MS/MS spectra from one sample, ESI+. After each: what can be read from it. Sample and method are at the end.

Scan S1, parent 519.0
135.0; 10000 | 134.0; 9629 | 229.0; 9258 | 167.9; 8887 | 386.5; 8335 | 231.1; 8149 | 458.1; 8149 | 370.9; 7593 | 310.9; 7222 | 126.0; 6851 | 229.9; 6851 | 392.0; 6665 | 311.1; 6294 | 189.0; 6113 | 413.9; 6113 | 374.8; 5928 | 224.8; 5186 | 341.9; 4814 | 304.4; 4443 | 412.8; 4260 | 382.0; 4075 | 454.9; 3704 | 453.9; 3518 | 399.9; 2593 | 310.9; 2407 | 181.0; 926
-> Likely inorganic or metal-containing ion. It comes off at 4.2 min.

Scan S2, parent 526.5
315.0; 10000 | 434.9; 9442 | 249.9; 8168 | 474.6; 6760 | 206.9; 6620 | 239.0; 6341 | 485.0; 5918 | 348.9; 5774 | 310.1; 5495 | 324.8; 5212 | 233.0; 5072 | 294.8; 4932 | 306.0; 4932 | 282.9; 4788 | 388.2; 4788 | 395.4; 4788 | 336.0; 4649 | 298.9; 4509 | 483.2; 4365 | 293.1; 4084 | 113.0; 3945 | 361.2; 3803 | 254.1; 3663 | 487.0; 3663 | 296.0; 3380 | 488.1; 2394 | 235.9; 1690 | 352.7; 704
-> Likely inorganic or metal-containing ion. It comes off at 4.9 min.

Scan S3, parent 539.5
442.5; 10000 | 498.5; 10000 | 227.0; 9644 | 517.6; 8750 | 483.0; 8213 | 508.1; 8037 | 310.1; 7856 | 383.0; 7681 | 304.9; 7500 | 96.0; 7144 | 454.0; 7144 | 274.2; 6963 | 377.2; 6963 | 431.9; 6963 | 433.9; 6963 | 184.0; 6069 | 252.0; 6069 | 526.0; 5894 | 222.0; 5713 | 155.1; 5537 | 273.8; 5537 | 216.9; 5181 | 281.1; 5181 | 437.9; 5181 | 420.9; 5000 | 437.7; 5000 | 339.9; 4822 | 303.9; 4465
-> Likely inorganic or metal-containing ion. It comes off at 5.1 min.

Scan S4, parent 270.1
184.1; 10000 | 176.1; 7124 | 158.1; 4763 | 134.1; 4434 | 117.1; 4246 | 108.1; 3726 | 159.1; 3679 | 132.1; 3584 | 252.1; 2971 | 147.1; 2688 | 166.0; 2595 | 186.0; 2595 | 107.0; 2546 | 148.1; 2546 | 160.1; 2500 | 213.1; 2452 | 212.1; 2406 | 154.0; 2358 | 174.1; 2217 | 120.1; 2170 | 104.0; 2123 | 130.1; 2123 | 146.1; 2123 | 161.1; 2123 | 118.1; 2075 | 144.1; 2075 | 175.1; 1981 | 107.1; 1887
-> Best ion formula, uncertain: C14H21ClNO2+. It comes off at 7.1 min.

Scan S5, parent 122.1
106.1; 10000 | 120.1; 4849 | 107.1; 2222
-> Composition C8H12N+; not identified further. It comes off at 8.7 min.

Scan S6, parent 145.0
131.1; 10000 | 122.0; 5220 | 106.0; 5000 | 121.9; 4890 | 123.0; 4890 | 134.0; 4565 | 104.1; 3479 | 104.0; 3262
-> Likely inorganic or metal-containing ion. It comes off at 9.2 min.

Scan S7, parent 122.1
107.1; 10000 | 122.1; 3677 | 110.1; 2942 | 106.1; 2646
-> Best ion formula, uncertain: C8H12N+. It comes off at 10.6 min.

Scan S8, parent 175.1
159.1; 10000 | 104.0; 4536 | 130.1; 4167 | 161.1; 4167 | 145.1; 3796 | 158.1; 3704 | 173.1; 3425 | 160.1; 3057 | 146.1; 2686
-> Best ion formula, uncertain: C11H15N2+. The call may need more than this one scan. It comes off at 11.0 min.

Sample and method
MS platform: impact
Study design: Leaf extracts of several Rubiaceae species (Psychotria, Palicourea, Coussarea) were profiled by LC-MS for metabolite comparison across species. Samples were run at different dilutions with several biological replicates per species.
Run type: blank
Study: Psychotria Plant Extracts
